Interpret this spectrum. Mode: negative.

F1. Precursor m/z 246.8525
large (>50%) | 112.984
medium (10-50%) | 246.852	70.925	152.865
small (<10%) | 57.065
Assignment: Likely inorganic or metal-containing ion. Elutes at 1749 s. Collision energy 21.5.

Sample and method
Organism: Solanum lycopersicum
Acquired on: Thermo Q Exactive Plus Orbitrap
Extract: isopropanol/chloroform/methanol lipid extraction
Treatment: control (no waterlogging)
Method: C30 reversed phase, negative mode
Strain: Moneymaker
Material: roots
Run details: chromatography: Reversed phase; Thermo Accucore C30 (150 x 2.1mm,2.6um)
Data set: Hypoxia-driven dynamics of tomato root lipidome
